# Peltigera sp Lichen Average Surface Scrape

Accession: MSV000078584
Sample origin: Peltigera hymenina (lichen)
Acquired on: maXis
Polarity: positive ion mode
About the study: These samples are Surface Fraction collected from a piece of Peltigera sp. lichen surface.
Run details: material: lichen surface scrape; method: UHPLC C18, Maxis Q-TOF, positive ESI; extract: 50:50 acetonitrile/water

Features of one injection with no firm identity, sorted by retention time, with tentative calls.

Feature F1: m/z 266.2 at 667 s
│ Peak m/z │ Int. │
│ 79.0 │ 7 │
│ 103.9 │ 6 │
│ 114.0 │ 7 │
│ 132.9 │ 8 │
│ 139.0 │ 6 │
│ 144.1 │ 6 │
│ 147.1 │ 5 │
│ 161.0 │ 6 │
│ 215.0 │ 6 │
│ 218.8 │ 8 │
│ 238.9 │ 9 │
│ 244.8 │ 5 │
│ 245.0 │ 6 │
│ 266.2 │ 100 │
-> Ion formula probably C13H25NNaO3+. Another ion of the same compound would help confirm this.

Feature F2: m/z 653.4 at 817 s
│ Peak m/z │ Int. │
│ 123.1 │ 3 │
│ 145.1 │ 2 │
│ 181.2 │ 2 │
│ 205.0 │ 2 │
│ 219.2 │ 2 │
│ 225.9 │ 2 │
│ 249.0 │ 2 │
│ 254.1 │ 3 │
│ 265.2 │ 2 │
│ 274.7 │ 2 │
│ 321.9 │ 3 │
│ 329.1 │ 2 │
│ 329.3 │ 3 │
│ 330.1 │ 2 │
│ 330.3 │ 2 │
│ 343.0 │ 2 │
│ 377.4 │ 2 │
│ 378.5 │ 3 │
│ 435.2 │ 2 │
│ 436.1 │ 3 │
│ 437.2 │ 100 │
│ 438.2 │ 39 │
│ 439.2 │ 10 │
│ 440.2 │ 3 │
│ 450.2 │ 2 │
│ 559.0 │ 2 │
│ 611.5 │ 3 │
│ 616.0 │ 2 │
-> Ion formula probably C36H54NaO9+.

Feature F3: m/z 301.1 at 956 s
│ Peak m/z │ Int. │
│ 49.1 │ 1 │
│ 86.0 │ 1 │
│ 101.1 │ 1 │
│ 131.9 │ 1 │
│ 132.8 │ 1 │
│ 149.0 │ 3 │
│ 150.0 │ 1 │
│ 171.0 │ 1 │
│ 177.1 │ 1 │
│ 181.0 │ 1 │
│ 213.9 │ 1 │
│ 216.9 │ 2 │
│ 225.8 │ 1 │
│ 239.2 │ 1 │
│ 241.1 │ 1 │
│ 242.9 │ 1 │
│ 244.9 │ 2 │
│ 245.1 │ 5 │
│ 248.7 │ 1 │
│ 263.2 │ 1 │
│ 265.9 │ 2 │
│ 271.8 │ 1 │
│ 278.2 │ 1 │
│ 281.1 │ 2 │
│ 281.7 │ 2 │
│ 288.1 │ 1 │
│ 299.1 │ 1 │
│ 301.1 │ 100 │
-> Tentatively Dibutyl phthalate, CCCCOC(=O)c1ccccc1C(=O)OCCCC or a related isomer (C16H22O4, [M+Na]+).

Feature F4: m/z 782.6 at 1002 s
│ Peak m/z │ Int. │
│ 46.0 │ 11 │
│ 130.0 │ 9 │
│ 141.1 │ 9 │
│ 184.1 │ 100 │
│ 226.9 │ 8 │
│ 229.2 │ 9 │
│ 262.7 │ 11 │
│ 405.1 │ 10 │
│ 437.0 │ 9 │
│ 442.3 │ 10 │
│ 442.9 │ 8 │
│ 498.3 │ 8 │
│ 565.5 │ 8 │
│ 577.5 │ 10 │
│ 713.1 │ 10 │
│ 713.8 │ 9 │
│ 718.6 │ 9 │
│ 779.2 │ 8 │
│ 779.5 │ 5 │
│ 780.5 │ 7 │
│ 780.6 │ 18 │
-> Probably PC 36:4, C44H80NO8P, as [M+H]+.

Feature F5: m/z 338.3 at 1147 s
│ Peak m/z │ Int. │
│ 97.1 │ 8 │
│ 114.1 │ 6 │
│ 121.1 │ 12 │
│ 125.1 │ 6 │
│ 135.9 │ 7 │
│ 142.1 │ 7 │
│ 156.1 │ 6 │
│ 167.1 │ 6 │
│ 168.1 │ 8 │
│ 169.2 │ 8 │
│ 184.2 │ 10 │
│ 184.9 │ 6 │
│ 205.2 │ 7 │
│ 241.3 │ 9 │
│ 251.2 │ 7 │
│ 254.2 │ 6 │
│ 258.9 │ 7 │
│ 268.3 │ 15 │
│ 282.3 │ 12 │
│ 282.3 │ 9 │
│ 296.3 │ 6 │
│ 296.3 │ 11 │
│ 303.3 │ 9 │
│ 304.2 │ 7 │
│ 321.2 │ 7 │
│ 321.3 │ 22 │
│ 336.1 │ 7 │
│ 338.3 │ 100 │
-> Ion formula probably C22H44NO+.
